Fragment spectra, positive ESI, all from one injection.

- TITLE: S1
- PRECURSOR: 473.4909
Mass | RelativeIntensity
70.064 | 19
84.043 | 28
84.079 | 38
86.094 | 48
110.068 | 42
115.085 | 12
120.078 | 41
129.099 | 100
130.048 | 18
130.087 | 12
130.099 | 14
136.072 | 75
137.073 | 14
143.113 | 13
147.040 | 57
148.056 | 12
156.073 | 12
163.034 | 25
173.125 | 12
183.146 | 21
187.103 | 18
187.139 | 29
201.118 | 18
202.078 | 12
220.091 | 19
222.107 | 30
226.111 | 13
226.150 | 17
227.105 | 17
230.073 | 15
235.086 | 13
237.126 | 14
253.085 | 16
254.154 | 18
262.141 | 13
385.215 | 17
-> Low-mass fragments fit 115.085 C5H11N2O+, 86.094 C5H12N+, 84.079 C5H10N+, 70.064 C4H8N+. No confident formula. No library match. RT = 177 s

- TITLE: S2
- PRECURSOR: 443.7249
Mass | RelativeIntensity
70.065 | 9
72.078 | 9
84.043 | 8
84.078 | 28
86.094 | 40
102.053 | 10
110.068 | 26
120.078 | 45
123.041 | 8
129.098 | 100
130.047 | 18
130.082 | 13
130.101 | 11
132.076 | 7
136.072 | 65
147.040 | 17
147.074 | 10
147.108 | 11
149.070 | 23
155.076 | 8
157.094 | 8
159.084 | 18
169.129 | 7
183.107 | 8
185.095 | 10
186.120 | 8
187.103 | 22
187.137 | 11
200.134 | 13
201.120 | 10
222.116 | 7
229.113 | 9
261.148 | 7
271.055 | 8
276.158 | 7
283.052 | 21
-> Low-mass fragments fit 147.074 C5H11N2O3+, 102.053 C4H8NO2+, 70.065 C4H8N+. No confident formula. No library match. RT = 186 s

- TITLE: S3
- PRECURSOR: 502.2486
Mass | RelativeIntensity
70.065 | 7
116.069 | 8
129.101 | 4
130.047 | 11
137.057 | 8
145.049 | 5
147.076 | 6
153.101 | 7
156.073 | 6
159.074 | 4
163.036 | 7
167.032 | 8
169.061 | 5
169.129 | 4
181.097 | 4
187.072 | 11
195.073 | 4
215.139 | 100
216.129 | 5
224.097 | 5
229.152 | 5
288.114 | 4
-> Low-mass fragments fit 116.069 C5H10NO2+, 70.065 C4H8N+. No confident formula. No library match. RT = 59 s

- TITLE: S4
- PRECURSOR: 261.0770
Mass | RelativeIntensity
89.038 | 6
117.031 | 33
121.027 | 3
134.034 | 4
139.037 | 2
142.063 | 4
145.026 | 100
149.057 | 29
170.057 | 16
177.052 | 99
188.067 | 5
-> Candidate ion formulas, none certain: C11H17O5S+ 0.29. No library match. RT = 109 s

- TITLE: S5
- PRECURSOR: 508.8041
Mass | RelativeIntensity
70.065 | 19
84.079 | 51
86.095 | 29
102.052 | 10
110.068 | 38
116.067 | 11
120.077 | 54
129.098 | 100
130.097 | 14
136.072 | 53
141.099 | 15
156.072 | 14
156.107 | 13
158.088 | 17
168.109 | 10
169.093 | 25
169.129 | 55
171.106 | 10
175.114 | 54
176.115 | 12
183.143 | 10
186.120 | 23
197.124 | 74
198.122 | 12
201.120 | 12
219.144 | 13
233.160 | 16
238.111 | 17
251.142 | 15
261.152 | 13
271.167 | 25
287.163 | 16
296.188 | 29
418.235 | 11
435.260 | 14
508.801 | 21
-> Low-mass fragments fit 86.095 C5H12N+, 84.079 C5H10N+, 70.065 C4H8N+. No confident formula. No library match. RT = 186 s

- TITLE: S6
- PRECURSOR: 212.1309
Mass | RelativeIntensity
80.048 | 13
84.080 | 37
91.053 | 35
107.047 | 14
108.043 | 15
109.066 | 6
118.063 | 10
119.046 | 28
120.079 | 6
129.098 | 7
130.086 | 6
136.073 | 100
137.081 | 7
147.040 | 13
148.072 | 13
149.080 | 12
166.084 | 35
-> No confident formula. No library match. RT = 137 s

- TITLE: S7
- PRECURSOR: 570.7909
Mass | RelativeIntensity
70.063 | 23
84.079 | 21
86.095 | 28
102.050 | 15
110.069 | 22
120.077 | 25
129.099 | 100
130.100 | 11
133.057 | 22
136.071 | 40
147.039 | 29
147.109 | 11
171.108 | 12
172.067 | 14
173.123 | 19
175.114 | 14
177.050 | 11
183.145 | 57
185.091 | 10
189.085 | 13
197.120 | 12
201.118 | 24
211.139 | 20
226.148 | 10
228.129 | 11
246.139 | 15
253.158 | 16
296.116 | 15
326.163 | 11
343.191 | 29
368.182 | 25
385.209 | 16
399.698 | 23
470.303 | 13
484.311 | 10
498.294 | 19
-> Low-mass fragments fit 86.095 C5H12N+, 84.079 C5H10N+, 70.063 C4H8N+. No confident formula. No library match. RT = 179 s

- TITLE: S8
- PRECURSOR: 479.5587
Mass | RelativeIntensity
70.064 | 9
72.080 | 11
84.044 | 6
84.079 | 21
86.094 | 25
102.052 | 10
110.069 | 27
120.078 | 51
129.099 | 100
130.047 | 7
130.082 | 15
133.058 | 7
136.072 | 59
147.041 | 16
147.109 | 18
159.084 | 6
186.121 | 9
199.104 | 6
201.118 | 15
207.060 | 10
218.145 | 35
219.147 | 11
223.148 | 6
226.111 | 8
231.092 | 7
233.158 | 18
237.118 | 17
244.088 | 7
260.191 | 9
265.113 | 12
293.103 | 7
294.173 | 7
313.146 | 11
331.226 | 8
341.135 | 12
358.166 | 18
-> Low-mass fragments fit 86.094 C5H12N+, 84.079 C5H10N+, 84.044 C4H6NO+, 72.080 C4H10N+, 70.064 C4H8N+. No confident formula. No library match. RT = 168 s

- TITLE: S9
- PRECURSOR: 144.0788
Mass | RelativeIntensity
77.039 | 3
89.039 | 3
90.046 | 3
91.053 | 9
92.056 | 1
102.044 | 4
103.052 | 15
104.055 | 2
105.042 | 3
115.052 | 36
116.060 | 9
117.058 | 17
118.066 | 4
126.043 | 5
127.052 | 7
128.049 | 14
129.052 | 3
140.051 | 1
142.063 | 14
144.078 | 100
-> Neutral losses: NH3 to 127.052. Low-mass fragments fit 128.049 C9H6N+, 77.039 C6H5+. No confident formula. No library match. RT = 91 s

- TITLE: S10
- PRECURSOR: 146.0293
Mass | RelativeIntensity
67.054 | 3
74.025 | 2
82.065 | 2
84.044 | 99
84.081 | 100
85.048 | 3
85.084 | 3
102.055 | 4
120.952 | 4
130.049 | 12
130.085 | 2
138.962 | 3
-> No confident formula. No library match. RT = 13 s

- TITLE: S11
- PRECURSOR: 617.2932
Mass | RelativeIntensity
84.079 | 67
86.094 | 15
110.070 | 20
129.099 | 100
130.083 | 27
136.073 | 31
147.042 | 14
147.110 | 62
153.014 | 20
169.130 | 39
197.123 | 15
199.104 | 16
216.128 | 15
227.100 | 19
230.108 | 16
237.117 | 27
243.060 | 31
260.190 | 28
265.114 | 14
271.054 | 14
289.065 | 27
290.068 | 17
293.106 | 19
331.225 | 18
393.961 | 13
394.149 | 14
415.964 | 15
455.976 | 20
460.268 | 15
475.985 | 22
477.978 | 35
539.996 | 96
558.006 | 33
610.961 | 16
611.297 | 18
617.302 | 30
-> Low-mass fragments fit 86.094 C5H12N+, 84.079 C5H10N+. No confident formula. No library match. RT = 167 s

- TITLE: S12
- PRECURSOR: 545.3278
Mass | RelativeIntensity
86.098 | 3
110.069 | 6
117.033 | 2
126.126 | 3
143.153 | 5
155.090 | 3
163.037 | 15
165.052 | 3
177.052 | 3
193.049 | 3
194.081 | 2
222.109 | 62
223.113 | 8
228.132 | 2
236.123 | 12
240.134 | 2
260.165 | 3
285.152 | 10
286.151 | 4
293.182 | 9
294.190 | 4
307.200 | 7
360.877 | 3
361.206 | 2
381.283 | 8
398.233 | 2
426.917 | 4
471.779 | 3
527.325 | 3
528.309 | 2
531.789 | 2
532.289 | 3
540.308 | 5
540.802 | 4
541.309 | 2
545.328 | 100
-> Best ion formula, uncertain: C29H45N4O6+. Class: Phenols. Estimated probability 0.59. RT = 131 s.
Fragment ions: 545.328: C29H45N4O6+ precursor | 381.283: C20H37N4O3+ | 307.200: C17H27N2O3+ | 294.190: C13H28NO6+ | 293.182: C16H25N2O3+ | 286.151: C16H20N3O2+ | 285.152: C12H21N4O4+ | 236.123: C8H18N3O5+ | 165.052: C9H9O3+ | 163.037: C9H7O3+ | 143.153: C8H19N2+ | 126.126: C8H16N+ | 110.069: C5H8N3+

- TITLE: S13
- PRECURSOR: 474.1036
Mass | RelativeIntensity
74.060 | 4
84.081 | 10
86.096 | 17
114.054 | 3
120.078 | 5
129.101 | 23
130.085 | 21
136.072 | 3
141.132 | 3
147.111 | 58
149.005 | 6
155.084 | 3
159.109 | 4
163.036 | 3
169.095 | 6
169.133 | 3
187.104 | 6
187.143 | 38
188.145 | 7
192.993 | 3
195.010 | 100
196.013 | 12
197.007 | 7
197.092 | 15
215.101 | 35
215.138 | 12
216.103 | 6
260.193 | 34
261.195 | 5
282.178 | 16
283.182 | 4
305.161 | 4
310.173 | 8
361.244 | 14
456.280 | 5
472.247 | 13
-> Low-mass fragments fit 86.096 C5H12N+, 84.081 C5H10N+. No confident formula. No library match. RT = 80 s

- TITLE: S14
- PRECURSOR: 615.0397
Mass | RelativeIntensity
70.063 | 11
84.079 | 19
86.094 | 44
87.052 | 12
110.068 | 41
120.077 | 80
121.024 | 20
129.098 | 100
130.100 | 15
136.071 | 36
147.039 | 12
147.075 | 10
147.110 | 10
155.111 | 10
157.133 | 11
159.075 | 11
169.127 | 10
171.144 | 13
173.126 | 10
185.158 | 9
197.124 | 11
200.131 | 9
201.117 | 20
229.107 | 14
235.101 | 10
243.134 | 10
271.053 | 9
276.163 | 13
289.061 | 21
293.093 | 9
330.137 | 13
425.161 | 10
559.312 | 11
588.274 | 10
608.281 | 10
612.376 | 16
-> Low-mass fragments fit 157.133 C8H17N2O+, 86.094 C5H12N+, 84.079 C5H10N+, 70.063 C4H8N+. No confident formula. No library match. RT = 201 s

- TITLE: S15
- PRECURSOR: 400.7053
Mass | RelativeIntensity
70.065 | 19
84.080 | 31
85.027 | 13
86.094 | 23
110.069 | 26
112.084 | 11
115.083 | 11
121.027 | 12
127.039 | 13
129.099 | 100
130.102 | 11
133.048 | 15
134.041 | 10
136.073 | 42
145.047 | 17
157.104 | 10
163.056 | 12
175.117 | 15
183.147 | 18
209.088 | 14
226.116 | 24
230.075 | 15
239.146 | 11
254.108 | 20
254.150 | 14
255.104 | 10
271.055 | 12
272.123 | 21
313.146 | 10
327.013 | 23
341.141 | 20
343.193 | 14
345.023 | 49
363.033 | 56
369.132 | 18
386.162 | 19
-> Low-mass fragments fit 84.080 C5H10N+, 70.065 C4H8N+. No confident formula. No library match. RT = 145 s

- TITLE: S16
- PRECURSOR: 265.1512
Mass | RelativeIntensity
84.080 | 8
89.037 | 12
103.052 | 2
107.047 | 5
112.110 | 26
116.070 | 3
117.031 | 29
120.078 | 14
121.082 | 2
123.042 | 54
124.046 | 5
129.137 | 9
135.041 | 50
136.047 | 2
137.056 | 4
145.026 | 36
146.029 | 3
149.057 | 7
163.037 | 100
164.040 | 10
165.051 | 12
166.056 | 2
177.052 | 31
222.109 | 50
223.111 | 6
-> Ion C14H21N2O3+, likely [M+H]+ of C14H20N2O3; structure open. Estimated probability 0.79. RT = 137 s.
Fragment ions: 222.109: C12H16NO3+ loss of C2H5N | 177.052: C10H9O3+ loss of C4H12N2 | 163.037: C9H7O3+ | 145.026: C9H5O2+ | 129.137: C7H17N2+ | 123.042: C7H7O2+ | 117.031: C8H5O+ | 112.110: C7H14N+ | 107.047: C7H7O+ | 89.037: C7H5+ | 84.080: C5H10N+
Possible structures for C14H20N2O3 [M+H]+ (probability): N-(5-aminopentyl)-3-(3,4-dihydroxyphenyl)prop-2-enamide, NCCCCCNC(=O)C=Cc1ccc(O)c(O)c1 (in silico) 0.15 | not listed 0.85

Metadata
Sample origin: Solanum tuberosum
Mass spectrometer: maXis
Preparation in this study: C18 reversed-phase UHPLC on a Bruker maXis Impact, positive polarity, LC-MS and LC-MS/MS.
Study design: Metabolite profiling of potato samples, probably covering several varieties or preparations with three replicates each. The runs include blanks and standard mixes.
Sample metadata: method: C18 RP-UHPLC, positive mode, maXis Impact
Project: Food potato 2018
Repository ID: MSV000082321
